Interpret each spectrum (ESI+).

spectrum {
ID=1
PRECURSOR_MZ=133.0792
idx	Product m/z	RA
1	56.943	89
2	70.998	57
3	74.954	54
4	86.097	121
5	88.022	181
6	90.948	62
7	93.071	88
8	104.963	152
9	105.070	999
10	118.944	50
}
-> Tentative composition C5H13N2S+. Some main peaks are unassigned, so the spectrum may be mixed. RT = 11.8 min CE 30.

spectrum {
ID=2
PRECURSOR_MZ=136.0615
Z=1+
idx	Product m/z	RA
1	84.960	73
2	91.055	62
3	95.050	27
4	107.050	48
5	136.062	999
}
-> Tentative composition C5H6N5+. RT = 11.9 min CE 30.

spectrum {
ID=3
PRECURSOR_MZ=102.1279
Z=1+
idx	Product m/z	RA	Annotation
1	57.071	8	C4H9+ (C2H7N lost)
2	58.066	67	C3H8N+ (C3H8 lost)
3	71.050	9
4	72.082	27	C4H10N+ (C2H6 lost)
5	74.097	150	C4H12N+ (C2H4 lost)
6	85.029	7
7	87.068	8
8	102.128	999	C6H16N+ precursor
}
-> Likely Triethylamine, CCN(CC)CC (C6H15N, [M+H]+). Likely class: Organonitrogen compounds. Confidence 0.77. RT = 11.9 min CE 30.
Ranked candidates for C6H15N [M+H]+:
  Triethylamine, CCN(CC)CC (77%)
  other (23%)

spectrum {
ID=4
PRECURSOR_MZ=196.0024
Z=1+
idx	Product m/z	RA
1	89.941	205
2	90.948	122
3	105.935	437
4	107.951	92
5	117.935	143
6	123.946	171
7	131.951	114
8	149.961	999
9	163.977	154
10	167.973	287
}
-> Likely inorganic or metal-containing ion. Confidence 0.80. RT = 11.9 min CE 30.

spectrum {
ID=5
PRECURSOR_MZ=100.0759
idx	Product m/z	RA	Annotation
1	55.055	63	C4H7+ (CH3NO lost)
2	56.050	20	C3H6N+ (C2H4O lost)
3	58.029	31	C2H4NO+ (C3H6 lost)
4	69.034	19	C4H5O+ (CH5N lost)
5	72.045	22	C3H6NO+ (C2H4 lost)
6	72.945	9
7	82.030	13
8	83.086	115
9	100.076	999	C5H10NO+ precursor
}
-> Tentative composition C5H10NO+. Confidence 0.85. RT = 11.9 min CE 30.

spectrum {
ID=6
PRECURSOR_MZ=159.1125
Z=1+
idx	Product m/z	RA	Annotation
1	70.029	34
2	72.045	999	C3H6NO+ (C4H9NO lost)
3	72.938	43
4	73.048	15
5	84.960	74
6	114.055	469	C5H8NO2+ (C2H7N lost)
7	127.980	43
8	131.974	16
9	145.991	25
10	159.114	264	C7H15N2O2+ precursor
}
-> [M+H]+ of C7H14N2O2; best candidate, uncertain: N,N-dimethylmorpholine-4-carboxamide, CN(C)C(=O)N1CCOCC1. Confidence 0.55. RT = 11.9 min CE 30.
Ranked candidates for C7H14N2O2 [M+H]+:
  N,N-dimethylmorpholine-4-carboxamide, CN(C)C(=O)N1CCOCC1 (55%)
  other (45%)

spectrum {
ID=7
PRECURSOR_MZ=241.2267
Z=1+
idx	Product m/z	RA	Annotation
1	69.071	130	C5H9+
2	73.040	999	C2H5N2O+
3	81.071	161	C6H9+
4	83.086	185	C6H11+
5	95.086	156	C7H11+
6	109.101	189	C8H13+
7	121.102	276	C9H13+
8	123.080	165	C8H11O+
9	223.133	130
10	241.228	480	C14H29N2O+ precursor
}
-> Tentative composition C14H29N2O+. Confidence 0.89. RT = 11.9 min CE 30.

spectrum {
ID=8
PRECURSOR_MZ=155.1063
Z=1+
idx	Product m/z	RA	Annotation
1	67.055	495	C5H7+ (C4H8O2 lost)
2	81.071	388	C6H9+ (C3H6O2 lost)
3	90.904	890
4	95.086	979	C7H11+ (C2H4O2 lost)
5	97.065	327	C6H9O+ (C3H6O lost)
6	109.101	967	C8H13+ (CH2O2 lost)
7	113.019	807
8	122.930	958
9	137.096	354	C9H13O+ (H2O lost)
10	140.940	999
}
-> Likely formula C9H14O2 ([M+H]+, ion C9H15O2+). Confidence 0.88. RT = 11.9 min CE 30.

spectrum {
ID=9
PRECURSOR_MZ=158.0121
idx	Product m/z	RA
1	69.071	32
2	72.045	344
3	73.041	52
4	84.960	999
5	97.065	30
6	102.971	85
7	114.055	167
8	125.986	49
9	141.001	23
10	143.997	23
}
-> No formula scored well. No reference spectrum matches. RT = 11.9 min CE 30.

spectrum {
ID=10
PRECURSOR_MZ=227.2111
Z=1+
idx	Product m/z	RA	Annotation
1	61.041	115
2	69.071	81	C5H9+
3	73.040	999	C2H5N2O+
4	83.086	85	C6H11+
5	97.101	92	C7H13+
6	111.118	97	C8H15+
7	149.132	87	C11H17+ (C2H10N2O lost)
8	166.160	267	C11H20N+ (C2H7NO lost)
9	212.164	87
10	227.212	516	C13H27N2O+ precursor
}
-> Tentative composition C13H27N2O+. Confidence 0.63. RT = 11.9 min CE 30.

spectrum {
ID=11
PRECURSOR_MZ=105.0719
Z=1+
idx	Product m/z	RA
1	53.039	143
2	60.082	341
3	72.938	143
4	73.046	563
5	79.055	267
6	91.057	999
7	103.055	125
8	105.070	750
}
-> Precursor loses CH4O to 73.046. Low-mass fragments fit 103.055 C8H7+, 79.055 C6H7+. No formula scored well. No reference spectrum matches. RT = 11.9 min CE 30.

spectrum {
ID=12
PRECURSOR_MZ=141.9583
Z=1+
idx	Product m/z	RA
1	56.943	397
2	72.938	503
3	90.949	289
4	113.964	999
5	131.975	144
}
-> Likely inorganic or metal-containing ion. Confidence 0.80. RT = 11.9 min CE 30.

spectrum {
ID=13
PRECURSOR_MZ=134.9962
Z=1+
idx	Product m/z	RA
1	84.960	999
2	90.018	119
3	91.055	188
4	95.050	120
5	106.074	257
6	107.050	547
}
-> No formula scored well. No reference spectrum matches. RT = 11.9 min CE 30.

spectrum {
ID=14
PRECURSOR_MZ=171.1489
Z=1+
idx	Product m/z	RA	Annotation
1	69.071	11
2	72.045	184	C3H6NO+ (C6H13N lost)
3	83.086	45	C6H11+ (C3H8N2O lost)
4	89.071	458	C3H9N2O+ (C6H10 lost)
5	92.050	17
6	93.058	15
7	111.081	16
8	111.969	12
9	125.096	11
10	171.149	999	C9H19N2O+ precursor
}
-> [M+H]+ of C9H18N2O; best candidate, uncertain: 3-Cyclohexyl-1,1-dimethylurea, CN(C)C(=O)NC1CCCCC1. Confidence 0.66. RT = 11.9 min CE 30.
Ranked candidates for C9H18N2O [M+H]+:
  3-Cyclohexyl-1,1-dimethylurea, CN(C)C(=O)NC1CCCCC1 (66%)
  other (34%)

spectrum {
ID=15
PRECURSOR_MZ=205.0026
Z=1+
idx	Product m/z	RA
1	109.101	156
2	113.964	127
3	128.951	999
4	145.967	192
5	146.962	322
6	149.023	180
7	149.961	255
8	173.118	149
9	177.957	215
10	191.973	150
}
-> Likely inorganic or metal-containing ion. Confidence 0.80. RT = 11.9 min CE 30.

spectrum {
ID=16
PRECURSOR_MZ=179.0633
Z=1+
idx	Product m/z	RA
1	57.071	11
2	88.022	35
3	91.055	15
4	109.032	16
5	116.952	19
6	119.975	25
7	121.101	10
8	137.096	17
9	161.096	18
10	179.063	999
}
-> Low-mass fragments fit 91.055 C7H7+. Often a marker: 91.055 (benzyl or tropylium); isomers are possible. No formula scored well. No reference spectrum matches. RT = 11.9 min CE 30.

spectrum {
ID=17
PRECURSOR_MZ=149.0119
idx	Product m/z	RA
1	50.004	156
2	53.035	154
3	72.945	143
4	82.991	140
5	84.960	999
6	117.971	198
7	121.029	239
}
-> Likely inorganic or metal-containing ion. This scan alone may not settle the call. Confidence 0.78. RT = 12.0 min CE 30.

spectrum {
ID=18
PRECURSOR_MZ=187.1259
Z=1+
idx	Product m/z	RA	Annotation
1	67.055	154	C5H7+
2	83.086	160	C6H11+
3	88.022	999	C3H6NS+ (C6H13N lost)
4	109.101	470	C8H13+ (CH6N2S lost)
5	116.952	64
6	119.975	69
7	122.930	62
8	155.108	64
9	173.117	97
10	187.127	920	C9H19N2S+ precursor
}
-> [M+H]+ of C9H18N2S; best candidate, uncertain: 3-cyclohexyl-1,1-dimethylthiourea, CN(C)C(=S)NC1CCCCC1. Confidence 0.59. RT = 12.0 min CE 30.
Ranked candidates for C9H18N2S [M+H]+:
  3-cyclohexyl-1,1-dimethylthiourea, CN(C)C(=S)NC1CCCCC1 (59%)
  other (41%)

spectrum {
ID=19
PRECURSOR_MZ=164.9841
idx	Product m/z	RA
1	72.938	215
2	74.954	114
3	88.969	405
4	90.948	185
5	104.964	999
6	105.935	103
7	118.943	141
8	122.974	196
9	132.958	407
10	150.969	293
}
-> Likely inorganic or metal-containing ion. Confidence 0.80. RT = 12.0 min CE 30.

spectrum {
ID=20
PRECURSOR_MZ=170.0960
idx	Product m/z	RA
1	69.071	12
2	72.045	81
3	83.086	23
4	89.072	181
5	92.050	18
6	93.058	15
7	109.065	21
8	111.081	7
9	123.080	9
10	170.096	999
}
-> The ion is C12H12N+. RT = 12.0 min CE 30.

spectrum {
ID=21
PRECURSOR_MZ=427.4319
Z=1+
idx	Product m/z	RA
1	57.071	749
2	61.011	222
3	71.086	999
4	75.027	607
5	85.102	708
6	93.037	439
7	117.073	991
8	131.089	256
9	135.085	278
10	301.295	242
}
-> Low-mass fragments fit 85.102 C6H13+, 71.086 C5H11+. No formula scored well. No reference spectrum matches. RT = 12.0 min CE 30.

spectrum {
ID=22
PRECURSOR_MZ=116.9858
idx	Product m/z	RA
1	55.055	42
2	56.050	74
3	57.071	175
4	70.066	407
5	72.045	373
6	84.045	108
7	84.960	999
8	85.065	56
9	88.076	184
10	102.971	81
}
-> Precursor loses CH4O to 84.960. No formula scored well. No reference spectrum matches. RT = 12.0 min CE 30.

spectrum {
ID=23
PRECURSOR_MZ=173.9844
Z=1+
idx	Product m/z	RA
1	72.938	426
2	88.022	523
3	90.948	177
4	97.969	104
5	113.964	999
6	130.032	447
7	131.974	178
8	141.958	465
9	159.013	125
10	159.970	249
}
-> Likely inorganic or metal-containing ion. Confidence 0.80. RT = 12.0 min CE 30.

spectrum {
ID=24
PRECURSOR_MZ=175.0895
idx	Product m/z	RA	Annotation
1	72.938	26
2	88.022	999	C3H6NS+ (C4H9NO lost)
3	98.960	36
4	113.964	48
5	114.957	79
6	115.964	42
7	116.973	41
8	117.980	69
9	130.032	848	C5H8NOS+ (C2H7N lost)
10	175.089	116	C7H15N2OS+ precursor
}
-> Likely formula C7H14N2OS ([M+H]+, ion C7H15N2OS+). Confidence 0.89. RT = 12.0 min CE 30.
Ranked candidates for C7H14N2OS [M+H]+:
  N,N-dimethylmorpholine-4-carbothioamide, CN(C)C(=S)N1CCOCC1 (37%)
  other (63%)

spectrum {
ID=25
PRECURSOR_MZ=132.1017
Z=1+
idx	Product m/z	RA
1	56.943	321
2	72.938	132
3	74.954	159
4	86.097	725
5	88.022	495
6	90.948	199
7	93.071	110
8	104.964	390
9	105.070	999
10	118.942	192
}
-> The ion is C6H14NO2+. Some main peaks are unassigned, so the spectrum may be mixed. RT = 12.0 min CE 30.

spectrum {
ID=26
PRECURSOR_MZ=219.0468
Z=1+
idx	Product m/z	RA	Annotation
1	53.039	283	C4H5+
2	71.890	77
3	73.066	65
4	95.050	159	C6H7O+
5	105.045	212
6	137.107	215
7	141.001	999	C6H5O2S+ (C6H6 lost)
8	173.096	59
9	201.090	69
10	219.048	820	C12H11O2S+ precursor
}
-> Likely Diphenylsulfone, O=S(=O)(c1ccccc1)c1ccccc1 (C12H10O2S, [M+H]+). Likely class: Benzene and substituted derivatives. Confidence 0.89. RT = 12.0 min CE 30.
Ranked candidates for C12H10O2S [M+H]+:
  Diphenylsulfone, O=S(=O)(c1ccccc1)c1ccccc1 (89%)
  other (11%)

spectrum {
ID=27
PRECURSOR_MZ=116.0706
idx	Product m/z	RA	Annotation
1	56.051	113	C3H6N+ (C2H4O2 lost)
2	57.071	94	C4H9+ (CHNO2 lost)
3	70.066	940	C4H8N+ (CH2O2 lost)
4	71.050	95	C4H7O+ (CH3NO lost)
5	72.045	247	C3H6NO+ (C2H4O lost)
6	84.045	273	C4H6NO+ (CH4O lost)
7	84.960	999
8	88.076	370	C4H10NO+ (CO lost)
9	102.971	79
10	116.071	426	C5H10NO2+ precursor
}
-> Likely formula C5H9NO2 ([M+H]+, ion C5H10NO2+). This scan alone may not settle the call. Confidence 0.84. RT = 12.0 min CE 30.

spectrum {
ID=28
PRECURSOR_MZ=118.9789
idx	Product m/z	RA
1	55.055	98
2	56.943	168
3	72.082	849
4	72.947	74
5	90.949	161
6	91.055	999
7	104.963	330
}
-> Likely inorganic or metal-containing ion. This scan alone may not settle the call. Confidence 0.78. RT = 12.0 min CE 30.

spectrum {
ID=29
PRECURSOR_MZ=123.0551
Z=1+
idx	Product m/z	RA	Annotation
1	67.055	11	C5H7+ (CN2O lost)
2	79.055	20
3	80.050	95	C5H6N+ (HNCO lost)
4	81.071	39
5	90.904	21
6	96.045	31	C5H6NO+ (HCN lost)
7	123.056	999	C6H7N2O+ precursor
}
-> Likely Nicotinamide, NC(=O)c1cccnc1 (C6H6N2O, [M+H]+). Likely class: Pyridines and derivatives. Confidence 0.88. RT = 12.0 min CE 30.
Ranked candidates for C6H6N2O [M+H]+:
  Nicotinamide, NC(=O)c1cccnc1 (88%)
  Isonicotinamide, NC(=O)c1ccncc1 (6%)
  other (6%)

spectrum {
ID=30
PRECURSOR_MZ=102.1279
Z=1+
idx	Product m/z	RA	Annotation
1	57.071	7	C4H9+ (C2H7N lost)
2	58.066	67	C3H8N+ (C3H8 lost)
3	72.082	24	C4H10N+ (C2H6 lost)
4	74.097	147	C4H12N+ (C2H4 lost)
5	85.029	8
6	102.128	999	C6H16N+ precursor
}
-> Likely Triethylamine, CCN(CC)CC (C6H15N, [M+H]+). Likely class: Organonitrogen compounds. Confidence 0.78. RT = 12.0 min CE 30.
Ranked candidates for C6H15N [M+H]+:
  Triethylamine, CCN(CC)CC (78%)
  other (22%)

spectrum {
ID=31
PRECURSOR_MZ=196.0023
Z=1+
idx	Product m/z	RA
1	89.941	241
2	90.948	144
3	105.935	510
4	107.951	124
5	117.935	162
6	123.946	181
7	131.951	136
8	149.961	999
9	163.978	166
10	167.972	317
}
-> Likely inorganic or metal-containing ion. Confidence 0.80. RT = 12.0 min CE 30.

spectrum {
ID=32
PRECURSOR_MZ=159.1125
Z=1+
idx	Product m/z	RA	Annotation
1	70.029	32
2	72.045	999	C3H6NO+ (C4H9NO lost)
3	72.938	45
4	84.960	86
5	113.060	23
6	114.055	484	C5H8NO2+ (C2H7N lost)
7	117.070	55
8	127.979	50
9	145.991	23
10	159.114	305	C7H15N2O2+ precursor
}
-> [M+H]+ of C7H14N2O2; best candidate, uncertain: N,N-dimethylmorpholine-4-carboxamide, CN(C)C(=O)N1CCOCC1. Confidence 0.55. RT = 12.1 min CE 30.
Ranked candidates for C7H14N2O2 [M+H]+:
  N,N-dimethylmorpholine-4-carboxamide, CN(C)C(=O)N1CCOCC1 (55%)
  other (45%)

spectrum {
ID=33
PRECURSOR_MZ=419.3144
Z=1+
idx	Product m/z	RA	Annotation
1	57.071	454	C4H9+
2	71.086	999	C5H11+
3	72.090	34
4	85.102	525	C6H13+
5	86.105	23
6	99.045	15
7	101.060	16
8	149.023	793
9	150.027	33
10	167.035	40
}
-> The ion is C26H43O4+. This scan alone may not settle the call. Confidence 0.93. RT = 12.1 min CE 30.
Ranked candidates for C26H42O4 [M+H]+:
  Diisononyl phthalate, CC(C)CCCCCCOC(=O)c1ccccc1C(=O)OCCCCCCC(C)C (7%)
  Octyl decyl phthalate, CCCCCCCCCCOC(=O)c1ccccc1C(=O)OCCCCCCCC (3%)
  Maxacalcitol, C=C1C(=CC=C2CCCC3(C)C2CCC3C(C)OCCC(C)(C)O)CC(O)CC1O (3%)
  other (87%)

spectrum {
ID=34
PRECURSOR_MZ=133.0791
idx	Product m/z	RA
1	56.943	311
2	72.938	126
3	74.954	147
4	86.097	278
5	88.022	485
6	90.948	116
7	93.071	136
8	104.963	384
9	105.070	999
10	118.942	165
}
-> Tentative composition C5H13N2S+. Some main peaks are unassigned, so the spectrum may be mixed. RT = 12.1 min CE 30.

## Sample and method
Sample origin: Homo sapiens
MS platform: Agilent 6545 QTOF
Preparation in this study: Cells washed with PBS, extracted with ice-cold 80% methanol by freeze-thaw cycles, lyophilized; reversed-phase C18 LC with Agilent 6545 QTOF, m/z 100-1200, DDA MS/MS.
Strain: MDA-MB-231
Extract: 80% methanol
Material: breast cancer cells
Genotype: control (empty vector)
This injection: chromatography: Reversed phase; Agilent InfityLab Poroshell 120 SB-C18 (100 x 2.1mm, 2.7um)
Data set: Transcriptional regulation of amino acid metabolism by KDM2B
